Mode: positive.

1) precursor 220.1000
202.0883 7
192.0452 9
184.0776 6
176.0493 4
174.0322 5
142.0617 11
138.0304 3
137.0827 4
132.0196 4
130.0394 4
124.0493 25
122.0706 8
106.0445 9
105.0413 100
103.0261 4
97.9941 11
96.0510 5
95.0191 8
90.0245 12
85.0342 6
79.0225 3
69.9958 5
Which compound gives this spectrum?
Candidate ion formulas, none certain: C9H18NO3S+, score 0.43. tR 36 s.

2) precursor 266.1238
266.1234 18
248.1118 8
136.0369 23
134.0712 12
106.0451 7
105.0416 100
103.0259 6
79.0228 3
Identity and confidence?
Candidate ion formulas, none certain: C10H20NO7+, score 0.89. If right, neutral C10H19NO7, [M+H]+. tR 43 s.

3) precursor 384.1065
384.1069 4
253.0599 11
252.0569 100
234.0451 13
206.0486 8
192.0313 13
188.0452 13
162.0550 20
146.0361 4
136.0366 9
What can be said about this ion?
Candidate ion formulas, none certain: C16H22N3O4S2+, score 0.15. tR 47 s.

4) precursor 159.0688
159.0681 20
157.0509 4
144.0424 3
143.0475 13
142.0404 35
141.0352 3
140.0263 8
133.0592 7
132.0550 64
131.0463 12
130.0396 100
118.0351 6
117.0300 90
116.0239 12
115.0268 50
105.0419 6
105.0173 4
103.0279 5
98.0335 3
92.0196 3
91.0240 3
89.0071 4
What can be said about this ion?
Not annotated. tR 59 s.

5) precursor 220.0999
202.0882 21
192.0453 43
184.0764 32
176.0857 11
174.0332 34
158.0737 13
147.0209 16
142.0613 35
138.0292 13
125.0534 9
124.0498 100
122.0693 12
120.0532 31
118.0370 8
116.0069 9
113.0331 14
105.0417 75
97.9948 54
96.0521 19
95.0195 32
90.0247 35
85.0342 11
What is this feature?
Mass differences fit H2O to 202.0882. tR 41 s.

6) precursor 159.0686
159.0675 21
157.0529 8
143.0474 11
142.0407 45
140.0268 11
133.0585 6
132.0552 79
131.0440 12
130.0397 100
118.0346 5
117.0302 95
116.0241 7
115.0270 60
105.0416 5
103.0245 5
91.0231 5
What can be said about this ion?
Mass differences fit NH3 to 142.0407. tR 57 s.

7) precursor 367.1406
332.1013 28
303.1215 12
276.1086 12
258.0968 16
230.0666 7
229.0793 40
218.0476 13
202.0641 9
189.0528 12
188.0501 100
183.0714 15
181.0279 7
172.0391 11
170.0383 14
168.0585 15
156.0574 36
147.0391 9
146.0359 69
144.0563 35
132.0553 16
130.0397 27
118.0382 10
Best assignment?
Mass differences fit H2O + NH3 to 332.1013. Fragments with one fitting formula: 132.0553 C7H6N3+, 130.0397 C7H4N3+. tR 50 s.

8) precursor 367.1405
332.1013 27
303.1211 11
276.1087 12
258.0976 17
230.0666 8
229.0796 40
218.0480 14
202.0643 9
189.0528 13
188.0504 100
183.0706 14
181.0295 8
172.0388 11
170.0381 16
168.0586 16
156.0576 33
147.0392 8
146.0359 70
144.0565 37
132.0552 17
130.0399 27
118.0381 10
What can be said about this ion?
Mass differences fit H2O + NH3 to 332.1013. Fragments with one fitting formula: 132.0552 C7H6N3+, 130.0399 C7H4N3+. tR 49 s.

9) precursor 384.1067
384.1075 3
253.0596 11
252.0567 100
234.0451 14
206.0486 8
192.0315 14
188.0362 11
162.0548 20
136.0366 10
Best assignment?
Candidate ion formulas, none certain: C16H22N3O4S2+, score 0.09. tR 38 s.

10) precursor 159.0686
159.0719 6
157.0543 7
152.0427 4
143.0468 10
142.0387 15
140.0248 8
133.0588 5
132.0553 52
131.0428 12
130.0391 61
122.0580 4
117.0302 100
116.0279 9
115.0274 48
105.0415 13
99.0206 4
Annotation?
Not annotated. tR 61 s.

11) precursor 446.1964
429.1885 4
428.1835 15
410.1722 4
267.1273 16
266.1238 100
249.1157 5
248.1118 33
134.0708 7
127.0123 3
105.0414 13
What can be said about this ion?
Mass differences fit H2O to 428.1835. Fragments with one fitting formula: 134.0708 C7H8N3+. tR 43 s.

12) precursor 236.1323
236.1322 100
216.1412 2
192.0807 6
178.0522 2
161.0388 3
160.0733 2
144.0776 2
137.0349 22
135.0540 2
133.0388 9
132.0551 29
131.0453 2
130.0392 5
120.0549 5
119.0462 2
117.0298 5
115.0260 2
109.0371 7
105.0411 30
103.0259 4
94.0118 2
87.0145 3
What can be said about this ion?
Unknown. tR 58 s.

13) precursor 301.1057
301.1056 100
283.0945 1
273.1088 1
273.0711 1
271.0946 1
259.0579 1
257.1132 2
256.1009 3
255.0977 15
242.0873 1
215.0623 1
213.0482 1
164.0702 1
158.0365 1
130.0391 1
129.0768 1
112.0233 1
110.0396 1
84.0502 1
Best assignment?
Unknown. tR 86 s.

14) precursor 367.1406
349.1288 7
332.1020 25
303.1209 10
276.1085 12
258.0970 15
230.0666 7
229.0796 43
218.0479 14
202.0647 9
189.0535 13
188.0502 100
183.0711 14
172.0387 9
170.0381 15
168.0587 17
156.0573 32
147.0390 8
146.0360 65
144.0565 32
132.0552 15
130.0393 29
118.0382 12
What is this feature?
Mass differences fit H2O + NH3 to 332.1020. Fragments with one fitting formula: 132.0552 C7H6N3+, 130.0393 C7H4N3+. tR 53 s.

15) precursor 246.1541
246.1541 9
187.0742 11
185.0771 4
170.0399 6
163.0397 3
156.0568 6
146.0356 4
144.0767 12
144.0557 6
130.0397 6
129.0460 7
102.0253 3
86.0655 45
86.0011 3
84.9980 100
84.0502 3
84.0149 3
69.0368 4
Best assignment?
Fragments with one fitting formula: 144.0767 C5H10N3O2+. tR 94 s.

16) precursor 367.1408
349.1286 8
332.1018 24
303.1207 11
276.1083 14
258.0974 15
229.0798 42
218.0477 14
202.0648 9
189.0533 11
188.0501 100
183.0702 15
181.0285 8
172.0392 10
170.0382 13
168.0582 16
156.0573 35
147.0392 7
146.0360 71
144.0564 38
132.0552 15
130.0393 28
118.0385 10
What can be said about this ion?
Mass differences fit H2O + NH3 to 332.1018. Fragments with one fitting formula: 132.0552 C7H6N3+, 130.0393 C7H4N3+. tR 51 s.

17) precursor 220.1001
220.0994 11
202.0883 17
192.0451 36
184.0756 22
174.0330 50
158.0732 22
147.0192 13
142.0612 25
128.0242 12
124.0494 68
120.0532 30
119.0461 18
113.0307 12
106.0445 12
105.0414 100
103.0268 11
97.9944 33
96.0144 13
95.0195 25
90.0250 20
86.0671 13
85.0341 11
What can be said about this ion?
Mass differences fit H2O to 202.0883. tR 42 s.

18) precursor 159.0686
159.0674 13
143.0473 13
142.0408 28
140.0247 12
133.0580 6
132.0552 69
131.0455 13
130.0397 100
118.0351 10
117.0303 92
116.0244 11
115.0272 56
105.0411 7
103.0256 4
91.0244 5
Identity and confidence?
Mass differences fit NH3 to 142.0408. tR 56 s.

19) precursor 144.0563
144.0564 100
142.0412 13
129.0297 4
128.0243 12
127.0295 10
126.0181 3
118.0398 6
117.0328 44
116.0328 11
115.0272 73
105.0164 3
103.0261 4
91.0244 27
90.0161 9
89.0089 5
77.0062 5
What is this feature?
Mass differences fit NH3 to 127.0295. Fragments with one fitting formula: 118.0398 C6H4N3+. tR 65 s.

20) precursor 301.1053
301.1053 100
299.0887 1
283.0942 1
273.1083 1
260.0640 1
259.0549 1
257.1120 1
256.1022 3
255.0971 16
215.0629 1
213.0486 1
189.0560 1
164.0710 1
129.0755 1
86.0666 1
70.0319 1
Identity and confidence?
Candidate ion formulas, none certain: C12H17N2O7+, score 0.52. If right, neutral C12H16N2O7, [M+H]+. Under C12H17N2O7+: fragments: 273.1083 C11H17N2O6+, 259.0549 C9H11N2O7+, 257.1120 C11H17N2O5+, 255.0971 C11H15N2O5+. tR 83 s.

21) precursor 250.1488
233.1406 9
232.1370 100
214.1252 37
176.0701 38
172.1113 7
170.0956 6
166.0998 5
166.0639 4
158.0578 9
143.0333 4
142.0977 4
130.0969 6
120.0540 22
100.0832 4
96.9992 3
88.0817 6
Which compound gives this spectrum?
Mass differences fit H2O to 232.1370. Fragments with one fitting formula: 130.0969 C5H12N3O+. tR 29 s.

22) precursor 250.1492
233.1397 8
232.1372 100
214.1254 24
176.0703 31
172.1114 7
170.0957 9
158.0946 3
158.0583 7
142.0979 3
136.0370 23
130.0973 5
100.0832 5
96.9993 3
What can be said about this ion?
Mass differences fit H2O to 232.1372. tR 25 s.

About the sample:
Organism listed for the study: Several mushrooms species
MS platform: impact HD
Setting: wild collected, mushroom festival, rural
Material: mushroom fruiting body tissue
Extract: methanol
Data set: Mount Pisgah Mushrooms 2019 Samples
Accession: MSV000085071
